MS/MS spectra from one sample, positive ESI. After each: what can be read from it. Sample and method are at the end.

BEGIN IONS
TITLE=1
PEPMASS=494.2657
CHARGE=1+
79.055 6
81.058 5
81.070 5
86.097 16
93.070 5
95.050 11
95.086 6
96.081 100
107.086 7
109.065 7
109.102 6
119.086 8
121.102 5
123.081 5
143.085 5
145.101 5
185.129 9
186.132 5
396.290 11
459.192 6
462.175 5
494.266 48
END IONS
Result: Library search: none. No confident formula. Neutral losses: H3PO4 to 396.290. Small ions: 119.086 C9H11+, 109.102 C8H13+, 109.065 C7H9O+, 107.086 C8H11+, 96.081 C6H10N+, 95.086 C7H11+, 95.050 C6H7O+, 86.097 C5H12N+, 79.055 C6H7+. Often a marker: 86.097 (leucine or isoleucine immonium); isomers are possible. RT = 7.8 min

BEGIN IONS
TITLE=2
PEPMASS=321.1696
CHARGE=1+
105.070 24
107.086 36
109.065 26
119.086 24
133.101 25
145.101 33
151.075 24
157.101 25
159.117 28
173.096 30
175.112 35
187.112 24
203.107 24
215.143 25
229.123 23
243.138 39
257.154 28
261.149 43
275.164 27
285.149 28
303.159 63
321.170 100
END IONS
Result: C18H25O5+; most likely C18H24O5 as [M+H]+. No structure assigned. Confidence 0.86. RT = 7.8 min.
Peaks: 105.070 C8H9+; 107.086 C8H11+; 109.065 C7H9O+; 119.086 C9H11+; 151.075 C9H11O2+ loss of C9H14O3; 157.101 C12H13+ loss of C6H12O5; 159.117 C12H15+ loss of C6H10O5; 173.096 C12H13O+ loss of C6H12O4; 175.112 C12H15O+ loss of C6H10O4; 187.112 C13H15O+ loss of C5H10O4; 203.107 C13H15O2+ loss of C5H10O3; 215.143 C15H19O+ loss of C3H6O4; 229.123 C15H17O2+ loss of C3H8O3; 243.138 C16H19O2+ loss of C2H6O3; 257.154 C17H21O2+ loss of CH2O2 + H2O; 261.149 C16H21O3+ loss of C2H4O2; 275.164 C17H23O3+ loss of CH2O2; 285.149 C18H21O3+ loss of 2 H2O; 303.159 C18H23O4+ loss of H2O; 321.170 precursor

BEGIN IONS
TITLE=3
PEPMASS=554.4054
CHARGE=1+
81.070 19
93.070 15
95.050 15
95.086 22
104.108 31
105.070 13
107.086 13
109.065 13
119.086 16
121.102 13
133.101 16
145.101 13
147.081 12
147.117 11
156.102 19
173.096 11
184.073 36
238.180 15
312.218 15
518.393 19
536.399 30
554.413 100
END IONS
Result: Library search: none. No confident formula. Small ions: 173.096 C12H13O+, 156.102 C8H14NO2+, 147.117 C11H15+, 119.086 C9H11+, 109.065 C7H9O+, 107.086 C8H11+, 105.070 C8H9+, 104.108 C5H14NO+, 95.086 C7H11+, 95.050 C6H7O+, 93.070 C7H9+, 81.070 C6H9+. Often a marker: 104.108 (choline); isomers are possible. RT = 7.9 min

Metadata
Source given for the study: environmental samples
Instrument: Q Exactive
Preparation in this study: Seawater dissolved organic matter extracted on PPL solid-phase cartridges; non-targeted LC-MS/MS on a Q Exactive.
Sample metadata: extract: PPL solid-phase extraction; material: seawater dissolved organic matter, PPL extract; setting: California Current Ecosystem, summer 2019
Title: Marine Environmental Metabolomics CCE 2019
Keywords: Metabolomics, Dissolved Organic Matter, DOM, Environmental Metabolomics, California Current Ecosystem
